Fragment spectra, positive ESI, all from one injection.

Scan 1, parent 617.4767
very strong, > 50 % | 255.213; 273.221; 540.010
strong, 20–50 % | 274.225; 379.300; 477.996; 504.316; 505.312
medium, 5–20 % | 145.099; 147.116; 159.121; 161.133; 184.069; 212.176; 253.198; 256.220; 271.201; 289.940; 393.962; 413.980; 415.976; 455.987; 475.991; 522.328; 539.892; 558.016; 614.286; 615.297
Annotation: Best ion formula, uncertain: C38H65O6+. Some main peaks are unassigned, so the spectrum may be mixed. Retention time: 4.9 min.

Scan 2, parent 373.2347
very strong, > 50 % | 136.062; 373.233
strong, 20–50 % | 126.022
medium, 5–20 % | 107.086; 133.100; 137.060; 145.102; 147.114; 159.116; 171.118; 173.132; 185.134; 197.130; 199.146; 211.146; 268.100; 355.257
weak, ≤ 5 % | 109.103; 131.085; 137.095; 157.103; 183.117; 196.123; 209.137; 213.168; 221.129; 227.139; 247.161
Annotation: By mass alone: 159.116 C12H15+, 145.102 C11H13+, 107.086 C8H11+. No formula scored well. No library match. Retention time: 4.4 min.

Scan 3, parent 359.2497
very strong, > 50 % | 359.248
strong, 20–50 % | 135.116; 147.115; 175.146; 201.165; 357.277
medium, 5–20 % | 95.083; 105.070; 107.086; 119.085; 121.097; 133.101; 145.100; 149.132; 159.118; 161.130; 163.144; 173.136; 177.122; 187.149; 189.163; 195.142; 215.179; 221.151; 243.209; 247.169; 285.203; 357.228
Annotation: By mass alone: 149.132 C11H17+, 135.116 C10H15+, 133.101 C10H13+, 107.086 C8H11+, 105.070 C8H9+. No formula scored well. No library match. Retention time: 5.5 min.

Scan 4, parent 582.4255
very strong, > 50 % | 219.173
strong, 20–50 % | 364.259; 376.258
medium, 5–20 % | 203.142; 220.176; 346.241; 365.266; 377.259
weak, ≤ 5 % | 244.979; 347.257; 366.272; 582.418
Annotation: Tentative formulas, best first: C35H56N3O4+ (84% of fragment height). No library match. Retention time: 8.3 min.

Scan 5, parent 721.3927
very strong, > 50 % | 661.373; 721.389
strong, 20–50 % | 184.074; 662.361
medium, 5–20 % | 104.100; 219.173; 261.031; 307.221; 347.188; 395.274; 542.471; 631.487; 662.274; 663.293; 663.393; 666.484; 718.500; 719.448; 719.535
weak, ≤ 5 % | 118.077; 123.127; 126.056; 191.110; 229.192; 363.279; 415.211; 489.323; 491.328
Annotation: Neutral losses: C2H4O2 to 661.373. By mass alone: 126.056 C6H8NO2+. No formula scored well. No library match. Retention time: 6.9 min.

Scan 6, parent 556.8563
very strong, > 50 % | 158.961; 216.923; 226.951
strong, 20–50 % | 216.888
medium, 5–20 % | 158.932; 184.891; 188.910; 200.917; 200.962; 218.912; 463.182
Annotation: Likely inorganic or metal-containing ion. Confidence 0.80. Retention time: 12.2 min.

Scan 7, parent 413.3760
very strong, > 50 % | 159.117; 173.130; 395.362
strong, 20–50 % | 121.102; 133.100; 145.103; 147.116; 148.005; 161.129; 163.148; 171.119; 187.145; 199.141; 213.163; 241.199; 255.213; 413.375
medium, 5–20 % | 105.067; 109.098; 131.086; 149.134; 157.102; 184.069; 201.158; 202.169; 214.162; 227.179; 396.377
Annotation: By mass alone: 163.148 C12H19+, 159.117 C12H15+, 131.086 C10H11+, 121.102 C9H13+. No formula scored well. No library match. Retention time: 6.7 min.

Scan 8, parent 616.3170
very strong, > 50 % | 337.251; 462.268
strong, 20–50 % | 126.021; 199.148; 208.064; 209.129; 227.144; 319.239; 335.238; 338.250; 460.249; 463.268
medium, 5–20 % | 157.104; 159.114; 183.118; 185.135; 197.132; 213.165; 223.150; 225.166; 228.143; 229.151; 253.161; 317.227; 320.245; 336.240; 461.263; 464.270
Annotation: Likely formula C30H49NO10S ([M+H]+, ion C30H50NO10S+). Class: Steroids and steroid derivatives. Confidence 0.82. Retention time: 4.5 min.
Possible structures for C30H49NO10S [M+H]+ (probability): CC(CCC(=O)NCCS(=O)(=O)O)C1CCC2C3C(O)CC4CC(OC(=O)CCC(=O)O)CCC4(C)C3CC(O)C12C (in silico) (0.16); not listed (0.84)
Peaks: m/z 126.021 C2H8NO3S+; m/z 157.104 C9H17S+; m/z 183.118 C11H19S+; m/z 185.135 C11H21S+; m/z 197.132 C15H17+; m/z 199.148 C15H19+; m/z 208.064 C7H14NO4S+; m/z 223.150 C14H23S+; m/z 225.166 C14H25S+; m/z 228.143 C12H22NOS+; m/z 253.161 C15H25OS+; m/z 319.239 C24H31+; m/z 337.251 C24H33O+

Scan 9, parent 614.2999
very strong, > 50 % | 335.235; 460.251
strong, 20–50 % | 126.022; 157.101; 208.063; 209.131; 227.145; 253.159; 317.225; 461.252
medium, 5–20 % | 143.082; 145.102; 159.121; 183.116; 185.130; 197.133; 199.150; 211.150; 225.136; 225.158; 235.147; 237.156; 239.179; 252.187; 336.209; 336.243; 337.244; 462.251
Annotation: By mass alone: 157.101 C12H13+, 145.102 C11H13+. No formula scored well. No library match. Retention time: 4.5 min.

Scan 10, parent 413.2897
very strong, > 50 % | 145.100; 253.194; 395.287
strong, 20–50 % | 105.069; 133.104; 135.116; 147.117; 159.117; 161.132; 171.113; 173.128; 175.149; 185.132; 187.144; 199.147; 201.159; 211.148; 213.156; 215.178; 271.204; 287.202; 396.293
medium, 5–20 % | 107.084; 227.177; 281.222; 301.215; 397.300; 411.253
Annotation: By mass alone: 161.132 C12H17+, 159.117 C12H15+, 147.117 C11H15+. No formula scored well. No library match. Retention time: 5.3 min.

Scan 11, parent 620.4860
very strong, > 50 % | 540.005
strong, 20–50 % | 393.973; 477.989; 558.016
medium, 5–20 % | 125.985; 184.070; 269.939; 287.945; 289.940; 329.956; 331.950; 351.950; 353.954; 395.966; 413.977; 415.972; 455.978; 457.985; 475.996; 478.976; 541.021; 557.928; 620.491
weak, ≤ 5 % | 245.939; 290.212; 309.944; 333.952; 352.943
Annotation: Best ion formula, uncertain: C33H68N2O6P+. What was isolated is the M+1 isotope of that ion. Retention time: 6.9 min.

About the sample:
Source given for the study: animalia
MS platform: maXis
Preparation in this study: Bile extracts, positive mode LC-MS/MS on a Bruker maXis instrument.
Material: bile
Method: positive mode LC-MS/MS, maXis
Dataset: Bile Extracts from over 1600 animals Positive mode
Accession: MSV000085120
